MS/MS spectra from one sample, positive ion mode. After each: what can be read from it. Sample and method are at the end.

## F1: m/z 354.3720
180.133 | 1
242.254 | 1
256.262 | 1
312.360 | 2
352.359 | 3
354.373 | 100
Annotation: The ion is C23H48NO+. A better scan would help confirm this. RT 560 s.

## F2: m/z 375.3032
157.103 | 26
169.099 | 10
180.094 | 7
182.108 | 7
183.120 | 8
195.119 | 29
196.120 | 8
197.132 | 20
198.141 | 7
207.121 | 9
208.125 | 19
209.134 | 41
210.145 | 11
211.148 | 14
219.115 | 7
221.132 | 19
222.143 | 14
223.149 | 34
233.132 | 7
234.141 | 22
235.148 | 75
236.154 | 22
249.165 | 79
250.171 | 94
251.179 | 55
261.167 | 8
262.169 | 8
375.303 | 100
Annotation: Ranked ion formulas (unconfirmed): C28H39+ 0.81; C20H43N2O2S+ 0.12. Under C28H39+: peaks explained: 261.167 C20H21+, 251.179 C19H23+, 249.165 C19H21+, 235.148 C18H19+, 223.149 C17H19+, 211.148 C16H19+, 209.134 C16H17+, 195.119 C15H15+, 157.103 C12H13+. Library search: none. RT 479 s.

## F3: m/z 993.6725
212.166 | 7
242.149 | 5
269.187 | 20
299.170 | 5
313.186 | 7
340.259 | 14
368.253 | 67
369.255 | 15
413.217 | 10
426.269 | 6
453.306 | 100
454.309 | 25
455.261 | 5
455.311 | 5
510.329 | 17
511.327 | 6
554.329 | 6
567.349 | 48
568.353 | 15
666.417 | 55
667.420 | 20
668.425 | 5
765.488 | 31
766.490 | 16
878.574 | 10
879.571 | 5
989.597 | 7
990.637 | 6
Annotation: C49H89N10O11+; most likely C49H88N10O11 as [M+H]+. No structure assigned. RT 336 s.
Assigned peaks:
- 212.166 C12H22NO2+

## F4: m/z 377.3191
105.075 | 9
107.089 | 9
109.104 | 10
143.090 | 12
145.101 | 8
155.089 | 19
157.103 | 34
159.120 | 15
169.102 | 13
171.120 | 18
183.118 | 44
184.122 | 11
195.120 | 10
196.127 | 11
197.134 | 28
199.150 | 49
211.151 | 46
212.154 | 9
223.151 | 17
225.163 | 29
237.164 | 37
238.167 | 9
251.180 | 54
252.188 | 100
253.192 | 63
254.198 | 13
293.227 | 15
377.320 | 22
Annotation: Ion formula probably C28H41+. RT 535 s.
Assigned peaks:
- 145.101 C11H13+
- 169.102 C13H13+
- 183.118 C14H15+ loss of C14H26
- 196.127 C15H16+•
- 197.134 C15H17+ loss of C13H24
- 199.150 C15H19+ loss of C13H22
- 211.151 C16H19+ loss of C12H22
- 223.151 C17H19+ loss of C11H22
- 225.163 C17H21+ loss of C11H20
- 237.164 C18H21+ loss of C10H20
- 251.180 C19H23+ loss of C9H18
- 252.188 C19H24+•
- 293.227 C22H29+ loss of C6H12
- 377.320 C28H41+ (precursor)
Structure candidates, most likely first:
- CC(C)C(C)C=CC(C)C1CC=C2C3=C(CCC21C)C1(C)CCC(O)CC1=CC3 as [M+H-H2O]+: 8%
- CC(C)C(C)C=CC(C)C1CCC2C3=CC=C4C=CCCC4(C)C3=CCC21C as [M+H]+: 7%
- not listed: 85%

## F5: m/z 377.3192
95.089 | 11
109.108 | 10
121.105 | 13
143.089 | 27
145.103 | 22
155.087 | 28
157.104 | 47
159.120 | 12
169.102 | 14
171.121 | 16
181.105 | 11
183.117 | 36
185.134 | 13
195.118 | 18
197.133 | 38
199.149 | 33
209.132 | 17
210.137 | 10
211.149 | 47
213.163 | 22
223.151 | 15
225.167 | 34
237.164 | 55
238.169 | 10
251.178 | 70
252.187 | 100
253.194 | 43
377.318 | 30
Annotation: Ion formula probably C28H41+. RT 536 s.
Assigned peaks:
- 145.103 C11H13+
- 155.087 C12H11+
- 169.102 C13H13+
- 183.117 C14H15+ loss of C14H26
- 185.134 C14H17+ loss of C14H24
- 195.118 C15H15+ loss of C13H26
- 197.133 C15H17+ loss of C13H24
- 199.149 C15H19+ loss of C13H22
- 209.132 C16H17+ loss of C12H24
- 211.149 C16H19+ loss of C12H22
- 213.163 C16H21+ loss of C12H20
- 225.167 C17H21+ loss of C11H20
- 237.164 C18H21+ loss of C10H20
- 252.187 C19H24+•
Structure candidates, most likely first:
- CC(C)C(C)C=CC(C)C1CC=C2C3=C(CCC21C)C1(C)CCC(O)CC1=CC3 as [M+H-H2O]+: 8%
- CC(C)C(C)C=CC(C)C1CCC2C3=CC=C4C=CCCC4(C)C3=CCC21C as [M+H]+: 7%
- not listed: 85%

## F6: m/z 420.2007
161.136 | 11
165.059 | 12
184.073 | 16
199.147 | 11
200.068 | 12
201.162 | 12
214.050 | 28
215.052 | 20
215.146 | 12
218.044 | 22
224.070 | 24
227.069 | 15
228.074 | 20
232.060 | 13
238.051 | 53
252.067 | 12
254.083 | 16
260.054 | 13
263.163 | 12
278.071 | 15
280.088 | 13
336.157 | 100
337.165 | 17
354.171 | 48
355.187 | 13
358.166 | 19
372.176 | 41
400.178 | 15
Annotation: Ion formula probably C22H30NO7+. RT 294 s.
Assigned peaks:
- 165.059 C12H7N+•
- 184.073 C9H12O4+•
- 200.068 C9H12O5+•
- 214.050 C12H8NO3+
- 215.146 C15H19O+
- 218.044 C11H8NO4+
- 224.070 C14H10NO2+ loss of C8H20O5
- 232.060 C9H12O7+•
- 336.157 C18H24O6+•
- 337.165 C18H25O6+ loss of C4H5NO
- 354.171 C21H24NO4+ loss of CH6O3
- 358.166 C20H24NO5+ loss of C2H6O2

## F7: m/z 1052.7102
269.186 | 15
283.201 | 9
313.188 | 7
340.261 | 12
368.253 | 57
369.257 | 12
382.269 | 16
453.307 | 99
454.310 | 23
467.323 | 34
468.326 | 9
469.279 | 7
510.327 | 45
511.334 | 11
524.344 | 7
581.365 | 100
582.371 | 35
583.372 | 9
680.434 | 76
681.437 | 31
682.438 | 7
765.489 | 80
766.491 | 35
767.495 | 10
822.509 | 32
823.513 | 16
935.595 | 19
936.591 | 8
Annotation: Tentatively Hypocrin NPDG G, CCCCCCCC(=O)NC(C)(C)C(=O)NCC(=O)NC(CC(C)C)C(=O)NC(C)(C)C(=O)NCC(=O)NCC(=O)NC(C(=O)NC(C)(C)C(=O)NCC(=O)NC(C(=O)NC(CO)CC(C)C)C(C)CC)C(C)C or a related isomer (C51H93N11O12, [M+H]+). RT 426 s.
Assigned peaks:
- 935.595 C45H79N10O11+ loss of C6H15NO
- 936.591 C44H78N11O11+ loss of C7H16O

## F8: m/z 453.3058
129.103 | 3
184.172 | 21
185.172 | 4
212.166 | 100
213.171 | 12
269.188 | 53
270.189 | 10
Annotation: Ion formula probably C23H41N4O5+. RT 375 s.
Assigned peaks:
- 212.166 C12H22NO2+
- 269.188 C14H25N2O3+ loss of C9H16N2O2

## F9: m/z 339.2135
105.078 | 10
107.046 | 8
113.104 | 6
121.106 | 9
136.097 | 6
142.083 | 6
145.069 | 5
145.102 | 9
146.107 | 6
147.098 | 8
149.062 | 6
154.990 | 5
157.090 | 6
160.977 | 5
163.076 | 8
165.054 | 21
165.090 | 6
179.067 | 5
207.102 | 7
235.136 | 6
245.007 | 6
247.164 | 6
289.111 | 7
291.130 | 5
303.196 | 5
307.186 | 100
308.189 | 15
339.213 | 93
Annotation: By mass alone: 145.102 C11H13+, 136.097 C5H14NO3+. No formula scored well. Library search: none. RT 292 s.

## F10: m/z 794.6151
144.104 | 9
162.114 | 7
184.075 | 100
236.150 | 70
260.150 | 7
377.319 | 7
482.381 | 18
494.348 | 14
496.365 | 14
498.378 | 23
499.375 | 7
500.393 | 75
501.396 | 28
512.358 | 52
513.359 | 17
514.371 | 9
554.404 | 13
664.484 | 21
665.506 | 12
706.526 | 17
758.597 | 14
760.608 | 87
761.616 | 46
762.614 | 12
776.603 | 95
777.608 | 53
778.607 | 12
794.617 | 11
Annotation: Losses from the precursor: 2 H2O to 758.597. By mass alone: 162.114 C7H16NO3+. No formula scored well. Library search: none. RT 545 s.

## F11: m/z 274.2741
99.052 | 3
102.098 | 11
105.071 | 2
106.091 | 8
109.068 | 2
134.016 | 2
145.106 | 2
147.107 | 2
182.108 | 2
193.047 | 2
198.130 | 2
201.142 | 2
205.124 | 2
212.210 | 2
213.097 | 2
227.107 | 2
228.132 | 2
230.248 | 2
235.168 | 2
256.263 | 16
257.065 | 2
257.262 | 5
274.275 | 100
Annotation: Ion formula probably C16H36NO2+. RT 296 s.

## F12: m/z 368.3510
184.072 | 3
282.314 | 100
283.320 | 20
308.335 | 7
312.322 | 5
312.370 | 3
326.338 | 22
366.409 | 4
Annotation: The ion is C23H46NO2+. A better scan would help confirm this. RT 540 s.

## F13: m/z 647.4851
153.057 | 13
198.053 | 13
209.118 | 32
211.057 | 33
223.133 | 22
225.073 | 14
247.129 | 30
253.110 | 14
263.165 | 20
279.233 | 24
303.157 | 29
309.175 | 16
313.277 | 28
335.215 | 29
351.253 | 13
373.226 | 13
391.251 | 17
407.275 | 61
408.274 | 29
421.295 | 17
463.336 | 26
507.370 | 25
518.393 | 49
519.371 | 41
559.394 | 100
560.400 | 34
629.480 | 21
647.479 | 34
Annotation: Losses from the precursor: H2O to 629.480. No formula scored well. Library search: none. RT 549 s.

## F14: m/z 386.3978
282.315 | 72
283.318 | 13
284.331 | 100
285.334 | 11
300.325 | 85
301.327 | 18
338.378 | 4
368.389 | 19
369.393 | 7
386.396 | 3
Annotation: C24H52NO2+; most likely C24H51NO2 as [M+H]+. No structure assigned. RT 560 s.
Assigned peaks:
- 282.315 C19H40N+ loss of C5H12O2
- 284.331 C19H42N+ loss of C5H10O2
- 338.378 C23H48N+ loss of CH4O2
- 368.389 C24H50NO+ loss of H2O

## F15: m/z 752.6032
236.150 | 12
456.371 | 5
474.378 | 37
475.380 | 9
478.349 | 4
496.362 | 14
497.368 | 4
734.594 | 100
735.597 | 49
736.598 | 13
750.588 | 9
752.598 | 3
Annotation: Losses from the precursor: H2O to 734.594. Ranked ion formulas (unconfirmed): C42H83NNaO8+ 0.10. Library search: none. RT 538 s.

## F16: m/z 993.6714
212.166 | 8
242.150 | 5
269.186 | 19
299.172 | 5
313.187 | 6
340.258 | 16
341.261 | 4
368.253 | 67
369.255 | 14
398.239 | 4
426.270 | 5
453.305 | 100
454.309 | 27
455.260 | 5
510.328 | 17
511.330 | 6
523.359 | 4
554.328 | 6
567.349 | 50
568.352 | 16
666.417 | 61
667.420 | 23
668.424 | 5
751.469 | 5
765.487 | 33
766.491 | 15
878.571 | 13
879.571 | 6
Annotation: C49H89N10O11+; most likely C49H88N10O11 as [M+H]+. No structure assigned. RT 352 s.
Assigned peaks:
- 212.166 C12H22NO2+

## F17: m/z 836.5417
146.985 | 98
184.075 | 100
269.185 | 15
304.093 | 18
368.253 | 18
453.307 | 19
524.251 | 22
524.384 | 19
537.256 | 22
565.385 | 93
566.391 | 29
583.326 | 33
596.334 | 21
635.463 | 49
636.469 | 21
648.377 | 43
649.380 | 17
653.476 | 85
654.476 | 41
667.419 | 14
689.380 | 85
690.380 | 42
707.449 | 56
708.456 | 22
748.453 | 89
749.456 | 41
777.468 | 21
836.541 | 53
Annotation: Ion formula probably C44H80NNaO10P+. RT 475 s.
Assigned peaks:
- 146.985 C4H4O4P+
- 304.093 C10H20NNaO6P+
- 565.385 C27H59NaO8P+
- 667.419 C34H63NNaO8P+•
- 708.456 C37H68NNaO8P+ loss of C7H12O2
- 748.453 C39H68NNaO9P+ loss of C5H12O
- 777.468 C41H71NaO10P+ loss of C3H9N
- 836.541 C44H80NNaO10P+ (precursor)

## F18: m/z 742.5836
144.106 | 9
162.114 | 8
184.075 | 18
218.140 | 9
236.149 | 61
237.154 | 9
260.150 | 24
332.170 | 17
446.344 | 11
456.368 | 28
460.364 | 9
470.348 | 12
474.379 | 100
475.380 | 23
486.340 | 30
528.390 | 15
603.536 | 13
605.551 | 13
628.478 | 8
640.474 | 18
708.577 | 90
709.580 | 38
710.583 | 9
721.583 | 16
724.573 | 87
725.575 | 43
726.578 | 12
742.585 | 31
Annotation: Ion formula probably C42H80NO9+. RT 518 s.
Assigned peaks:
- 162.114 C7H16NO3+
- 184.075 C12H10NO+
- 218.140 C10H20NO4+
- 236.149 C10H22NO5+
- 260.150 C12H22NO5+
- 332.170 C15H26NO7+
- 456.368 C26H50NO5+
- 460.364 C25H50NO6+
- 470.348 C26H48NO6+
- 474.379 C26H52NO6+
- 528.390 C29H54NO7+
- 603.536 C39H71O4+ loss of C3H9NO5
- 605.551 C39H73O4+ loss of C3H7NO5
- 628.478 C35H66NO8+ loss of C7H14O
- 724.573 C42H78NO8+ loss of H2O
- 742.585 C42H80NO9+ (precursor)

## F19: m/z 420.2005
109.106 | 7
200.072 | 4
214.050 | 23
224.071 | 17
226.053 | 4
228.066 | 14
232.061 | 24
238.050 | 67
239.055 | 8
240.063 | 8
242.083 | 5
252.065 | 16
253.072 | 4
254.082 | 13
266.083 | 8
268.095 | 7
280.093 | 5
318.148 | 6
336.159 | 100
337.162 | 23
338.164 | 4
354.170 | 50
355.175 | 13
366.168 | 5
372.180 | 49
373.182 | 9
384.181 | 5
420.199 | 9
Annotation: C22H30NO7+; most likely C22H29NO7 as [M+H]+. No structure assigned. RT 292 s.
Assigned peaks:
- 200.072 C12H10NO2+
- 214.050 C12H8NO3+
- 224.071 C14H10NO2+ loss of C8H20O5
- 228.066 C13H10NO3+ loss of C9H20O4
- 232.061 C12H10NO4+ loss of C10H20O3
- 238.050 C11H10O6+•
- 242.083 C14H12NO3+ loss of C8H18O4
- 252.065 C12H12O6+•
- 354.170 C21H24NO4+ loss of CH6O3
- 372.180 C21H26NO5+ loss of CH4O2
- 384.181 C22H26NO5+ loss of 2 H2O
- 420.199 C22H30NO7+ (precursor)

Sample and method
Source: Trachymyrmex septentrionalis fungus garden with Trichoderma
Acquired on: impact
Material: fungus garden
Extract: dichloromethane-methanol 2:1
Study: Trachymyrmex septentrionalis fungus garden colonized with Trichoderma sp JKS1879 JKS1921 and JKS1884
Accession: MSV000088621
